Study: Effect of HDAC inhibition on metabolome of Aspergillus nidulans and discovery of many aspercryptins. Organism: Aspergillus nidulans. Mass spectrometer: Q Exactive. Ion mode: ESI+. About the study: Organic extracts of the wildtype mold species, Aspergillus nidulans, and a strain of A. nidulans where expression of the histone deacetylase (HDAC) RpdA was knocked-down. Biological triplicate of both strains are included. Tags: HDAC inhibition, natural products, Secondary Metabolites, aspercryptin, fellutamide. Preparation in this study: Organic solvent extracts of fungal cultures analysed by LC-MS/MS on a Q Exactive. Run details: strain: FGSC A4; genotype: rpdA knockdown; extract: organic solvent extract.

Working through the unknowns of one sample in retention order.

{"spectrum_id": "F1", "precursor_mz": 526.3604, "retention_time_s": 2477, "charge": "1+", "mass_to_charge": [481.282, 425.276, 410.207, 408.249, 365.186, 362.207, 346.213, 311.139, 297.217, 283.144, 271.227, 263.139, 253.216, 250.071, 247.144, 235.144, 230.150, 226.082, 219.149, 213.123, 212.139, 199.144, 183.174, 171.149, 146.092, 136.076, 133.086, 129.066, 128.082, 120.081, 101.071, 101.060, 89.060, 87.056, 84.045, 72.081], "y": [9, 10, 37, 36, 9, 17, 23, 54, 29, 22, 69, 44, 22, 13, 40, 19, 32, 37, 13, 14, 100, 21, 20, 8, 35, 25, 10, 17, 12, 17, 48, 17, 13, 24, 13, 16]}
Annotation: C26H48N5O6+; most likely C26H47N5O6 as [M+H]+. No structure assigned.
Structure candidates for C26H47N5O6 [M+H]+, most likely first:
  CCCCCCCCCCCC(=O)NC(CC(N)=O)C(=O)NC(CCC(N)=O)C(=O)NC(C=O)C(C)C (in silico) 0.13
  none of these 0.87

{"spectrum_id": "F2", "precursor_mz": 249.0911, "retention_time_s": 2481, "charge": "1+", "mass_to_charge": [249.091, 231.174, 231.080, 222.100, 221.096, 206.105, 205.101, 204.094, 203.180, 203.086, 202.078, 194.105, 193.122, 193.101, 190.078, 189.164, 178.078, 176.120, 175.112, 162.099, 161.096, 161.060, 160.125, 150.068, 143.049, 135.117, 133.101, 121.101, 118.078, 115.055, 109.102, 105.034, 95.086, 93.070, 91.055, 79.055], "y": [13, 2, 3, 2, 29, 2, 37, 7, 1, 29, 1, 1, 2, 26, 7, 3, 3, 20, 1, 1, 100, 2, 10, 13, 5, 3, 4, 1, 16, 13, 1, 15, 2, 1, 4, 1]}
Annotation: Losses from the precursor: CO to 221.096, CO2 to 205.101, CH2O2 to 203.086. Fragments: 221.096 C16H13O+, 205.101 C16H13+, 203.086 C16H11+, 193.101 C15H13+, 115.055 C9H7+, 105.034 C7H5O+. The ion is C17H13O2+.

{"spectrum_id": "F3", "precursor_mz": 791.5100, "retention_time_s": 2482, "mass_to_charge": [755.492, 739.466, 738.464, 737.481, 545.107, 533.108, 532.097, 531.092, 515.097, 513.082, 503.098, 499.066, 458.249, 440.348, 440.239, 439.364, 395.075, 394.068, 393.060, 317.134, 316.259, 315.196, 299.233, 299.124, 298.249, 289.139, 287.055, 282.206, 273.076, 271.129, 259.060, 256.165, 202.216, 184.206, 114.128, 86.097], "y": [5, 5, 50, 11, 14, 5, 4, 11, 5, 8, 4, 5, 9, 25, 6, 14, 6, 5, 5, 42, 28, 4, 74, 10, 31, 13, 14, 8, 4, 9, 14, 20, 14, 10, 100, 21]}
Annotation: Losses from the precursor: 3 H2O to 737.481. Small ions: 114.128 C7H16N+, 86.097 C5H12N+.

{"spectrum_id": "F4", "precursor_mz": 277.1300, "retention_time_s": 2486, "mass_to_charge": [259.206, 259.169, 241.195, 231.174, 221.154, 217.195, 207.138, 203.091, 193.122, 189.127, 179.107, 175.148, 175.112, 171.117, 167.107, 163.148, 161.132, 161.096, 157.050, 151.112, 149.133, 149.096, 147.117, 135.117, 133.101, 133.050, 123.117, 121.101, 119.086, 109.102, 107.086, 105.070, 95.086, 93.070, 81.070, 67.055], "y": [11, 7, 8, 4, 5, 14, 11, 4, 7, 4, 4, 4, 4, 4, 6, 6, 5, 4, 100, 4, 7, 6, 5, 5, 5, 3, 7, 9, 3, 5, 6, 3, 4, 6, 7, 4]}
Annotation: Small ions: 147.117 C11H15+, 135.117 C10H15+, 123.117 C9H15+, 121.101 C9H13+, 107.086 C8H11+, 93.070 C7H9+, 81.070 C6H9+.

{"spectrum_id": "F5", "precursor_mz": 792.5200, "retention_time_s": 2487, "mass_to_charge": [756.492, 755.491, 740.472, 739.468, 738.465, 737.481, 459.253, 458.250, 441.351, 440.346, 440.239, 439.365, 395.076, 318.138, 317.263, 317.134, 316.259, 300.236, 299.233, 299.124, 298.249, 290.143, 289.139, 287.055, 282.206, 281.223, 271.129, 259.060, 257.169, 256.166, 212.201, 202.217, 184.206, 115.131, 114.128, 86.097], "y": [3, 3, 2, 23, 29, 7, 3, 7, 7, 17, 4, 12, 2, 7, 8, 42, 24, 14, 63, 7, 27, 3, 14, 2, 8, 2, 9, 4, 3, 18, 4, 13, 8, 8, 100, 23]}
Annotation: Small ions: 114.128 C7H16N+, 86.097 C5H12N+.

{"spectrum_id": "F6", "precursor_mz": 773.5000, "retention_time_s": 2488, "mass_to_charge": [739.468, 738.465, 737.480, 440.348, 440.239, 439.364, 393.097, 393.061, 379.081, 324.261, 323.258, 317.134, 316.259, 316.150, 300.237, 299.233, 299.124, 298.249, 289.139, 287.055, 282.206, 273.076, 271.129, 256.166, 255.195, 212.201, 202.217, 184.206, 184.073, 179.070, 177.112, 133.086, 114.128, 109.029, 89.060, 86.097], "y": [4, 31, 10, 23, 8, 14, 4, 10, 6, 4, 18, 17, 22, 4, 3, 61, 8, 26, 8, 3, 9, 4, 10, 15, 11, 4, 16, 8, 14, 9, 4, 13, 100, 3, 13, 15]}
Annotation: Losses from the precursor: H2O + NH3 to 738.465. Small ions: 114.128 C7H16N+, 89.060 C4H9O2+, 86.097 C5H12N+.

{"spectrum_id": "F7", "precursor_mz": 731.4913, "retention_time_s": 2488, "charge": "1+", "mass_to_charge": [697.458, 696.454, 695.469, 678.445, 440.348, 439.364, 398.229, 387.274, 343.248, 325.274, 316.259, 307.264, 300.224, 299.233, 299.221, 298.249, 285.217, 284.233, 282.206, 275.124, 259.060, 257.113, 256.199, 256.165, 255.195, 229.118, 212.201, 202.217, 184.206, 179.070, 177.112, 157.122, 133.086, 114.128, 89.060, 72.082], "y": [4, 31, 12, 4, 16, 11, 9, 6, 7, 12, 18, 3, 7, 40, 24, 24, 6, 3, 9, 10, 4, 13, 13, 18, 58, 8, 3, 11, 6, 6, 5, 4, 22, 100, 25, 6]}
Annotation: Losses from the precursor: H2O + NH3 to 696.454. Small ions: 114.128 C7H16N+, 89.060 C4H9O2+, 72.082 C4H10N+.

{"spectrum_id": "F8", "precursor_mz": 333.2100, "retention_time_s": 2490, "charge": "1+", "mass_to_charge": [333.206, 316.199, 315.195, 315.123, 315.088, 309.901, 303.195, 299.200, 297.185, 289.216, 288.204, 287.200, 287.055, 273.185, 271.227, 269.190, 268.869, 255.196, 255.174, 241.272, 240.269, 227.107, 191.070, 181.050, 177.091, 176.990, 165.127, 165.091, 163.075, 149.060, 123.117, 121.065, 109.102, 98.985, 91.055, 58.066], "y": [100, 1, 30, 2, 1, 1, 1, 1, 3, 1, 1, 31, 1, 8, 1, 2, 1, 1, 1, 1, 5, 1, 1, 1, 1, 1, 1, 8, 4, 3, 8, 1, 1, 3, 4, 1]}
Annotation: Small ions: 123.117 C9H15+, 91.055 C7H7+.

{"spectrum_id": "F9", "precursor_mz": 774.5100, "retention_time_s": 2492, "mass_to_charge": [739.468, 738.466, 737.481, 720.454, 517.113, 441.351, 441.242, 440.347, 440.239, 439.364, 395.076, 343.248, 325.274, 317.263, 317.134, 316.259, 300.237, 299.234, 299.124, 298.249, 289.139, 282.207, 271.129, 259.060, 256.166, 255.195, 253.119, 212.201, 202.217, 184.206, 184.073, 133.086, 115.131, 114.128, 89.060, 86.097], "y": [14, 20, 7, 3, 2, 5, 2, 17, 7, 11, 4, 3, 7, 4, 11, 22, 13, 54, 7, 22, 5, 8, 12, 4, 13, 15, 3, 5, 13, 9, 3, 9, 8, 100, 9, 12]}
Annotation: Small ions: 114.128 C7H16N+, 89.060 C4H9O2+, 86.097 C5H12N+.

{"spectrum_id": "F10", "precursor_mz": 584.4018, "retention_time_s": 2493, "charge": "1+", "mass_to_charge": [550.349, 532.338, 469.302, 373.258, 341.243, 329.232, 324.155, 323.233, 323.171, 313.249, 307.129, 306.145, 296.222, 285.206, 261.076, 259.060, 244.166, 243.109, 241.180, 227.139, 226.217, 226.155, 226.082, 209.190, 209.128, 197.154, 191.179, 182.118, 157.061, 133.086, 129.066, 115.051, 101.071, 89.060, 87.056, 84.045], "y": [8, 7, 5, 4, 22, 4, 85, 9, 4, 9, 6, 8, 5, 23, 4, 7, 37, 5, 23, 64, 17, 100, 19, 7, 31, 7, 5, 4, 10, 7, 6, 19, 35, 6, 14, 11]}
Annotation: Tentatively CCCCCCCCCCCC(O)CC(=O)NC(CC(N)=O)C(=O)NC(CCC(N)=O)C(=O)NC(C=O)CC(C)C or a related isomer (C29H53N5O7, [M+H]+).
Structure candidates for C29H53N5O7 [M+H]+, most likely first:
  CCCCCCCCCCCC(O)CC(=O)NC(CC(N)=O)C(=O)NC(CCC(N)=O)C(=O)NC(C=O)CC(C)C 0.32
  none of these 0.68

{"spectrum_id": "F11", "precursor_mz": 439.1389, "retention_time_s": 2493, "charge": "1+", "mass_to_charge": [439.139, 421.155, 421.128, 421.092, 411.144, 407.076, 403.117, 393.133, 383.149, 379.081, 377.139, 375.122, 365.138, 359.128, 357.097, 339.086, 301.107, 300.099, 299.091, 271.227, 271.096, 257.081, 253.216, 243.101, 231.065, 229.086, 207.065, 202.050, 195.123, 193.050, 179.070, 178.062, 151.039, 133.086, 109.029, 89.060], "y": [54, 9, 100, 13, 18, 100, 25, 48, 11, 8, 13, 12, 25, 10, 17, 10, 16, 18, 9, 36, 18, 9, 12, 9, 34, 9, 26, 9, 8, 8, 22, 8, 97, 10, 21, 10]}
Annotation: Losses from the precursor: H2O to 421.128, 2 H2O to 403.117, CH2O2 to 393.133, C2H2O3 to 365.138. Assigned ions: 421.128 C24H21O7+, 393.133 C23H21O6+, 365.138 C22H21O5+, 231.065 C13H11O4+, 207.065 C11H11O4+, 151.039 C8H7O3+. C24H23O8+; most likely C24H22O8 as [M+H]+. No structure assigned.

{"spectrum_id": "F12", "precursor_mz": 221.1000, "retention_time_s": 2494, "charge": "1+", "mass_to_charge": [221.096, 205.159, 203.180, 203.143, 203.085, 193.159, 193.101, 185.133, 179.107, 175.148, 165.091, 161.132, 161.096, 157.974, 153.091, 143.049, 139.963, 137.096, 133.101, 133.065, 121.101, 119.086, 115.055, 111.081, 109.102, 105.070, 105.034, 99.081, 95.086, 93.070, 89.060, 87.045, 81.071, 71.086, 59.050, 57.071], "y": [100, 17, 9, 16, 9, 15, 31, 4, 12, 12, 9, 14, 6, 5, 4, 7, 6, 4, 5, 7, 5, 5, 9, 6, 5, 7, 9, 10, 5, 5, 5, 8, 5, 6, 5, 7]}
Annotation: Small ions: 161.132 C12H17+, 121.101 C9H13+, 119.086 C9H11+, 115.055 C9H7+, 111.081 C7H11O+, 105.070 C8H9+, 71.086 C5H11+, 57.071 C4H9+.

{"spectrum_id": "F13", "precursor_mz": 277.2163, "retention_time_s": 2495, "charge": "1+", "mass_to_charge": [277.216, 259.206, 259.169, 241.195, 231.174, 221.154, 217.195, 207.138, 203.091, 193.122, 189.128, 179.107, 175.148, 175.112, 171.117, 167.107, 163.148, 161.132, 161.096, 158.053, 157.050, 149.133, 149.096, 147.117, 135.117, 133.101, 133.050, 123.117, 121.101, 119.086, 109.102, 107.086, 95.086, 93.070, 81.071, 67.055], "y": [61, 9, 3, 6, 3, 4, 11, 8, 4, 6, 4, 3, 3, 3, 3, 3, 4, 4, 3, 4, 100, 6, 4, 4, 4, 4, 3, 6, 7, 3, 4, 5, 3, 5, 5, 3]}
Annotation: Losses from the precursor: C2H4O2 to 217.195. Fragments: 259.206 C18H27O+, 217.195 C16H25+. The ion is C18H29O2+. Much of the strong signal is not assigned to this ion.

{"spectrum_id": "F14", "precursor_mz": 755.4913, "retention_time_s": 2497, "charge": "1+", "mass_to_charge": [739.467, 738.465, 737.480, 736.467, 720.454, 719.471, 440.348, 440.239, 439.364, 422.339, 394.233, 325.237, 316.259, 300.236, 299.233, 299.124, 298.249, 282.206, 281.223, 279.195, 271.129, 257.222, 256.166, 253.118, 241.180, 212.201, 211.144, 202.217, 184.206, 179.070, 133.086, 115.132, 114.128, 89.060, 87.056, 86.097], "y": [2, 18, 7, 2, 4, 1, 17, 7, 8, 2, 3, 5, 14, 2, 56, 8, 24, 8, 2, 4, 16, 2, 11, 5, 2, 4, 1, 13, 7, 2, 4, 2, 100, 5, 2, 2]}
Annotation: Losses from the precursor: NH3 to 738.465. Small ions: 114.128 C7H16N+.

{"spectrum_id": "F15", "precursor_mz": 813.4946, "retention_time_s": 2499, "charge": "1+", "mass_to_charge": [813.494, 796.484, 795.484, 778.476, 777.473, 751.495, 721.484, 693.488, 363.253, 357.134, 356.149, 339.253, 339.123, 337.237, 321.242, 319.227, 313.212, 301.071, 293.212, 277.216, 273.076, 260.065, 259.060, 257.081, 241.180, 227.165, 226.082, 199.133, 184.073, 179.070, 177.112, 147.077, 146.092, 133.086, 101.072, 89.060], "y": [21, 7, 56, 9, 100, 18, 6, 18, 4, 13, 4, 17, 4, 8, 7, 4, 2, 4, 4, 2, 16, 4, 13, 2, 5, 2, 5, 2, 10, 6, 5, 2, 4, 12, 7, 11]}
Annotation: Losses from the precursor: H2O to 795.484, 2 H2O to 777.473. Small ions: 101.072 C4H9N2O+, 89.060 C4H9O2+.

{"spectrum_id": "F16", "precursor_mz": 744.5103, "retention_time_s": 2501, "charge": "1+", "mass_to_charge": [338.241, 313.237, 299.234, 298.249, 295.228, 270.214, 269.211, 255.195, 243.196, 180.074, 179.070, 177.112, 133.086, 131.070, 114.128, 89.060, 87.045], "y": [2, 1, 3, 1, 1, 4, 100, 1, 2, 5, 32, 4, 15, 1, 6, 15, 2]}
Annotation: Best ion formula, uncertain: C36H74NO14+.
